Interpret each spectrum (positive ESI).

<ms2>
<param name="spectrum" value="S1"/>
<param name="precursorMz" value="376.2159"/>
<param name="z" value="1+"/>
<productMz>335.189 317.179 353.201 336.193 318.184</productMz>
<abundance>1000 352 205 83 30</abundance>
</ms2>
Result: No formula scored well. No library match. It comes off at 380 s.

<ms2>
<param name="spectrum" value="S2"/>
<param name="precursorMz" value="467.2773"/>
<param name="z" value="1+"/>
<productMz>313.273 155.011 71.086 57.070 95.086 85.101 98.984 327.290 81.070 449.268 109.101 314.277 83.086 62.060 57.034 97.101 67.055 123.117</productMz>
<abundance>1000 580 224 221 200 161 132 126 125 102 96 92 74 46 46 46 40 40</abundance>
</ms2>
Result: Tentative composition C22H44O8P+. Likely class: Glycerophospholipids. Confidence 0.68. It comes off at 387 s.
Fragment ions: 449.268: C22H42O7P+ loss of H2O; 327.290: C20H39O3+ loss of C2H5O5P; 313.273: C19H37O3+ loss of C3H7O5P; 155.011: C3H8O5P+; 109.101: C8H13+; 98.984: H4O4P+; 97.101: C7H13+; 95.086: C7H11+; 85.101: C6H13+; 83.086: C6H11+; 81.070: C6H9+; 71.086: C5H11+; 67.055: C5H7+; 57.070: C4H9+; 57.034: C3H5O+

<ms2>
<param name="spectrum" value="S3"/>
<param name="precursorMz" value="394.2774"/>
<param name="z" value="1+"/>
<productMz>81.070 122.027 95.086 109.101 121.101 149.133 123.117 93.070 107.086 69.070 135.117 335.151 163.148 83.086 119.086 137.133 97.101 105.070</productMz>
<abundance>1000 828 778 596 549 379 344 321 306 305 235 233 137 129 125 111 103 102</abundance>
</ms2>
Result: [M+H]+ of C23H39NO2S; best candidate, uncertain: S-geranylgeranyl-cysteine, CC(C)=CCCC(C)=CCCC(C)=CCCC(C)=CCSCC(N)C(=O)O. Confidence 0.58. It comes off at 380 s.
Possible structures for C23H39NO2S [M+H]+ (probability): S-geranylgeranyl-cysteine, CC(C)=CCCC(C)=CCCC(C)=CCCC(C)=CCSCC(N)C(=O)O 0.58; CC(C)=CCCC(C)=CCC(C=C(C)CCC=C(C)C)SCC(N)C(=O)O 0.06; CC(C)=CCCC(C)=CCCC(C)=CCCC(C)=CCNC(CS)C(=O)O 0.05; CC(C)=CCCC(C)=CCCC(C)=CCCC(C)=CCOC(=O)C(N)CS 0.03; something else 0.28
Fragment ions: 163.148: C12H19+; 149.133: C11H17+; 137.133: C10H17+; 135.117: C10H15+; 123.117: C9H15+; 122.027: C3H8NO2S+; 121.101: C9H13+; 119.086: C9H11+; 109.101: C8H13+; 107.086: C8H11+; 105.070: C8H9+; 97.101: C7H13+; 95.086: C7H11+; 93.070: C7H9+; 83.086: C6H11+; 81.070: C6H9+; 69.070: C5H9+

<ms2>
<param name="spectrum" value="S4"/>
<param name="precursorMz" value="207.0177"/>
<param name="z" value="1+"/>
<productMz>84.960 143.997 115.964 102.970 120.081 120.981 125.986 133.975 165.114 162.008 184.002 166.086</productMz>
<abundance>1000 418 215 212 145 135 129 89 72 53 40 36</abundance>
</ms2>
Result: Likely inorganic or metal-containing ion. Confidence 0.80. It comes off at 390 s.

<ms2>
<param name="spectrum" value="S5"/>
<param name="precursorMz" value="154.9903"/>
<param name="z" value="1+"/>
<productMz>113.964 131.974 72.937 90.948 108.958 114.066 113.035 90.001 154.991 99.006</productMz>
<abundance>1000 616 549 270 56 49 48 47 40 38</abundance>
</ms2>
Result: Likely inorganic or metal-containing ion. Confidence 0.80. It comes off at 387 s.

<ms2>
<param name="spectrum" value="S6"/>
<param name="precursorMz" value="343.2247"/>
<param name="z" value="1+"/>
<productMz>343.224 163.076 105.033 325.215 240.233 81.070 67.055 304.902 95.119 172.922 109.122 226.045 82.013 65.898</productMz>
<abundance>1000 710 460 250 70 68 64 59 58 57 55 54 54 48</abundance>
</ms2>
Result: Neutral losses: H2O to 325.215. By mass alone: 81.070 C6H9+, 67.055 C5H7+. Formula candidates: C20H32NaO3+ (score 0.43, explains 57%). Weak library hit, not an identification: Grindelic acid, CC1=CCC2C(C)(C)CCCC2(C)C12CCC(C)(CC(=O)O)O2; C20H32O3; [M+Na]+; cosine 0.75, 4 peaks. It comes off at 389 s.

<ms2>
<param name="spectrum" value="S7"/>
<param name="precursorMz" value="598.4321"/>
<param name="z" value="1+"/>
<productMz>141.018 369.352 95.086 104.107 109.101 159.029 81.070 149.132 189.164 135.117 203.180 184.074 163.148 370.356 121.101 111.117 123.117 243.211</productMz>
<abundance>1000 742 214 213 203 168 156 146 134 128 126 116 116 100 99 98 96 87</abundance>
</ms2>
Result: Tentative composition C33H60NO8+. Confidence 0.59. It comes off at 386 s.
Fragment ions: 369.352: C27H45+; 243.211: C18H27+; 203.180: C15H23+; 189.164: C14H21+; 184.074: C9H12O4+•; 163.148: C12H19+; 159.029: C6H7O5+; 149.132: C11H17+; 141.018: C6H5O4+; 135.117: C10H15+; 123.117: C9H15+; 121.101: C9H13+; 111.117: C8H15+; 109.101: C8H13+; 95.086: C7H11+; 81.070: C6H9+

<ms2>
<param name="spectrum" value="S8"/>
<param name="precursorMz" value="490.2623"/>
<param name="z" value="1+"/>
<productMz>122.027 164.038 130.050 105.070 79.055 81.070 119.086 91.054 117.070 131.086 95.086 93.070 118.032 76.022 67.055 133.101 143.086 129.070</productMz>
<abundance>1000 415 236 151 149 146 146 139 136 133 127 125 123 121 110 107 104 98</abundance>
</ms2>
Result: Formula candidates: C27H40NO5S+ (score 0.84, explains 100%). Assuming C27H40NO5S+: fragment formulas: 164.038 C5H10NO3S+, 143.086 C11H11+, 133.101 C10H13+, 131.086 C10H11+, 130.050 C5H8NO3+, 129.070 C10H9+, 122.027 C3H8NO2S+, 119.086 C9H11+, 118.032 C4H8NOS+, 117.070 C9H9+, 105.070 C8H9+, 95.086 C7H11+, 93.070 C7H9+, 91.054 C7H7+, 81.070 C6H9+, 79.055 C6H7+, 76.022 C2H6NS+, 67.055 C5H7+. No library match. It comes off at 387 s.

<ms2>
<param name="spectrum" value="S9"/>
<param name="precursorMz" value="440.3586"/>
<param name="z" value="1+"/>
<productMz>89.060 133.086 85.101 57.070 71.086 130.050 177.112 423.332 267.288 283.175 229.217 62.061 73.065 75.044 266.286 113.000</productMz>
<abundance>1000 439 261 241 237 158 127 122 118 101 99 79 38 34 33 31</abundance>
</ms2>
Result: Tentatively CCCCCCCCCCOCCOCCOCCOCCOCCOCCO or a related isomer (C22H46O7, [M+NH4]+). Confidence 0.61. It comes off at 380 s.
Possible structures for C22H46O7 [M+NH4]+ (probability): CCCCCCCCCCOCCOCCOCCOCCOCCOCCO 0.61; CC(C)CCCCCCCOCCOCCOCCOCCOCCOCCO 0.06; something else 0.33
Fragment ions: 423.332: C22H47O7+ loss of NH3; 283.175: C12H27O7+ loss of C10H23N; 229.217: C14H29O2+; 177.112: C8H17O4+; 133.086: C6H13O3+; 89.060: C4H9O2+; 85.101: C6H13+; 71.086: C5H11+; 57.070: C4H9+

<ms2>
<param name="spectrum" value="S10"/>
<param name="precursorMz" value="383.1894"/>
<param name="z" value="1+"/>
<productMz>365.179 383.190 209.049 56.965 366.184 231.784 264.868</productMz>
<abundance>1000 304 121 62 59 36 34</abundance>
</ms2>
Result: Neutral losses: H2O to 365.179. Formula candidates: C20H31O5S+ (score 0.32, explains 53%). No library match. It comes off at 392 s.

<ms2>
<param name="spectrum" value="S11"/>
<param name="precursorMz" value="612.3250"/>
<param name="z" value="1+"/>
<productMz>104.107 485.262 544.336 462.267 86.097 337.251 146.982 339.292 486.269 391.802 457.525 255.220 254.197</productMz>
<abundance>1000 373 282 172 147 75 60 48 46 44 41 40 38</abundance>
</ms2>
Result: By mass alone: 104.107 C5H14NO+, 86.097 C5H12N+. No formula scored well. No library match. It comes off at 386 s.

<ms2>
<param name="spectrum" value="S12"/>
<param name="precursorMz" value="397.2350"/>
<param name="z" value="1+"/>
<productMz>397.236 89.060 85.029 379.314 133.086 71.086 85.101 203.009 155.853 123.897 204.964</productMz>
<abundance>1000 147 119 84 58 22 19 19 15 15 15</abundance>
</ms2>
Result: By mass alone: 133.086 C6H13O3+, 89.060 C4H9O2+, 85.101 C6H13+, 85.029 C4H5O2+, 71.086 C5H11+. No formula scored well. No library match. It comes off at 386 s.

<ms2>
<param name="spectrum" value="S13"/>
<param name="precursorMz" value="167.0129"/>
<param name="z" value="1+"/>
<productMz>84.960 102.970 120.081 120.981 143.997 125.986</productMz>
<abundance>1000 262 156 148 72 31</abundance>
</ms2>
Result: Probably not a sample metabolite as such: calcium adduct ion, CaC5H7N2O2+. Confidence 0.86. It comes off at 393 s.

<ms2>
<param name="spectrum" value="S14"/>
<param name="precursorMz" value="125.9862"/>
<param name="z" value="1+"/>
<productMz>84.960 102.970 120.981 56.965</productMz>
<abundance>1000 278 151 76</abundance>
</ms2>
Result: Probably not a sample metabolite as such: calcium adduct ion, CaC3H4NO2+. Confidence 0.65. It comes off at 385 s.

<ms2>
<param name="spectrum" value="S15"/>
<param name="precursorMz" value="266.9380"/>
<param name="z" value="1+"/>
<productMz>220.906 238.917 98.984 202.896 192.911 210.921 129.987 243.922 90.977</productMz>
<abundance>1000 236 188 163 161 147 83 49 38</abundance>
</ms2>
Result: Likely inorganic or metal-containing ion. Confidence 0.80. It comes off at 395 s.

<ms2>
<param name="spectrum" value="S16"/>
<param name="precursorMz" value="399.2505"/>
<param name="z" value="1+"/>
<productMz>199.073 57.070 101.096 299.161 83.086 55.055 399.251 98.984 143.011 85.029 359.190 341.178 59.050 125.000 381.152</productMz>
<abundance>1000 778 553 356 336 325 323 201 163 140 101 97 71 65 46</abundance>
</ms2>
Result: Likely Tri(butoxyethyl)phosphate, CCCCOCCOP(=O)(OCCOCCCC)OCCOCCCC (C18H39O7P, [M+H]+). Confidence 0.86. It comes off at 391 s.
Possible structures for C18H39O7P [M+H]+ (probability): Tri(butoxyethyl)phosphate, CCCCOCCOP(=O)(OCCOCCCC)OCCOCCCC 0.86; something else 0.14
Fragment ions: 399.251: precursor; 299.161: C12H28O6P+ (piece *OP(=O)(OCCOCCCC)OCCOCCCC); 199.073: C6H16O5P+; 143.011: C2H8O5P+; 125.000: C2H6O4P+; 101.096: C6H13O+ (piece *CCOCCCC); 98.984: H4O4P+; 85.029: C4H5O2+; 83.086: C6H11+; 59.050: C3H7O+; 57.070: C4H9+ (piece *CCCC); 55.055: C4H7+

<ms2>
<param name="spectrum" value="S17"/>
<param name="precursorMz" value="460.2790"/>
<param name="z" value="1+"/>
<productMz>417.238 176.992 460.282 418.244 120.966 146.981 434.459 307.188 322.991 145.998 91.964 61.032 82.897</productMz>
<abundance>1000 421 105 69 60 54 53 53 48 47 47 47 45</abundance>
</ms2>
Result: A weak lead: LPE O-16:1, C21H44NO6P, [M+Na]+. Confidence 0.53. It comes off at 383 s.
Fragment ions: 460.282: precursor; 417.238: C19H39NaO6P+ loss of C2H5N; 176.992: C3H7NaO5P+; 146.981: C2H5NaO4P+; 145.998: C2H6NNaO3P+

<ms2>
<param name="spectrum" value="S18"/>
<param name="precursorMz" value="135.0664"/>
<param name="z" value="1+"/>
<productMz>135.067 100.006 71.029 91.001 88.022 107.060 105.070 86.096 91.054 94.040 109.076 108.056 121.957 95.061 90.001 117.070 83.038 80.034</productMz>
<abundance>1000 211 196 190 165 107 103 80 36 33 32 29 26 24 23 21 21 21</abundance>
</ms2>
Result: Tentative composition C6H7N4+. It comes off at 387 s.

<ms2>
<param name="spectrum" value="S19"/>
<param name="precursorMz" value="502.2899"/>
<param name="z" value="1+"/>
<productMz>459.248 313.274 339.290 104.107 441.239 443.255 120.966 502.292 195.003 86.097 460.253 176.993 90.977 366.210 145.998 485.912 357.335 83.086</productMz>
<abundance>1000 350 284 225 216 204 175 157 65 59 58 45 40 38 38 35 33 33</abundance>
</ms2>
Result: Likely the lipid LPE 18:1 (C23H46NO7P, [M+Na]+). Confidence 0.83. It comes off at 387 s.
Fragment ions: 502.292: precursor; 459.248: C21H41NaO7P+ loss of C2H5N; 441.239: C21H39NaO6P+ loss of C2H7NO; 339.290: C21H39O3+ loss of C2H7NNaO4P; 313.274: C19H37O3+ loss of C4H9NNaO4P; 195.003: C3H9NaO6P+; 176.993: C3H7NaO5P+; 104.107: C5H14NO+; 86.097: C5H12N+

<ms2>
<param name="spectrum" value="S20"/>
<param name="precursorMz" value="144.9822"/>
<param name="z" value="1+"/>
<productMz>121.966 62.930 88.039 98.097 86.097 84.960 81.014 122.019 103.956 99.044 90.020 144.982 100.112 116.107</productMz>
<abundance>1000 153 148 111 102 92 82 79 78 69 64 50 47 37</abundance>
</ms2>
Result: Likely inorganic or metal-containing ion. Confidence 0.80. It comes off at 392 s.

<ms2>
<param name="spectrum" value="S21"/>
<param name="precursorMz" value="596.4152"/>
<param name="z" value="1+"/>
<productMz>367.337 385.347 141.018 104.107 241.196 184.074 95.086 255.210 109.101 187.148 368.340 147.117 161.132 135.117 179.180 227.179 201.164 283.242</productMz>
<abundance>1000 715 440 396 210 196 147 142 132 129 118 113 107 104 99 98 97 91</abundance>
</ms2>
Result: Tentative composition C33H58NO8+. Confidence 0.72. It comes off at 390 s.
Fragment ions: 385.347: C27H45O+; 367.337: C27H43+; 283.242: C21H31+; 255.210: C19H27+; 241.196: C18H25+; 227.179: C17H23+; 201.164: C15H21+; 187.148: C14H19+; 184.074: C9H12O4+•; 179.180: C13H23+; 161.132: C12H17+; 147.117: C11H15+; 141.018: C6H5O4+; 135.117: C10H15+; 109.101: C8H13+; 95.086: C7H11+

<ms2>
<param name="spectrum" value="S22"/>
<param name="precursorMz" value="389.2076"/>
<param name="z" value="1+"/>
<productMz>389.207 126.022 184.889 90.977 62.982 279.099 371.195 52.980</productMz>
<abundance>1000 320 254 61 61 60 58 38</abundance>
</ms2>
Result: Tentative composition C21H29N2O5+. Another ion of the same compound would help confirm this. It comes off at 393 s.

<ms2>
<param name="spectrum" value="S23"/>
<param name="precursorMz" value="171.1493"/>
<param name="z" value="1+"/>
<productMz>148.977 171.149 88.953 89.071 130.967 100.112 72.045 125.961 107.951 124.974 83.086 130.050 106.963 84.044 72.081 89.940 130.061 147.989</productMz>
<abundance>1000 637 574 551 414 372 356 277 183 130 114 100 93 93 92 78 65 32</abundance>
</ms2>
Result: Ion C9H19N2O+, likely [M+H]+ of C9H18N2O; structure open. Much of the strong signal is not assigned to this ion. It comes off at 385 s.

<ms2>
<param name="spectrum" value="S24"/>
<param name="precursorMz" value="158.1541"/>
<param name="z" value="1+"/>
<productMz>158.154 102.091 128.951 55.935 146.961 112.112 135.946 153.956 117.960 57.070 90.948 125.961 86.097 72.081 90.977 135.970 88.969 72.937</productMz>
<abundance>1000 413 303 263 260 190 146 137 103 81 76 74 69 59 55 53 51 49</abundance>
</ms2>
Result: Ion C9H20NO+, likely [M+H]+ of C9H19NO; structure open. It comes off at 385 s.

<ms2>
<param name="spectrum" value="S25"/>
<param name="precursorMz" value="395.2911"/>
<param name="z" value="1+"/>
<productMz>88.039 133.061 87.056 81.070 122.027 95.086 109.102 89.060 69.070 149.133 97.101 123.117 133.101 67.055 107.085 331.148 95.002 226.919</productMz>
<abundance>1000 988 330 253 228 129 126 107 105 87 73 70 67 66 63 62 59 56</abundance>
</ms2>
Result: A weak lead: FA 18:2 amide of asparagine, C22H38N2O4, [M+H]+. Confidence 0.67. It comes off at 389 s.
Fragment ions: 149.133: C11H17+; 133.101: C10H13+; 133.061: C4H9N2O3+; 123.117: C9H15+; 109.102: C8H13+; 107.085: C8H11+; 97.101: C7H13+; 95.086: C7H11+; 88.039: C3H6NO2+; 87.056: C3H7N2O+; 81.070: C6H9+; 69.070: C5H9+; 67.055: C5H7+
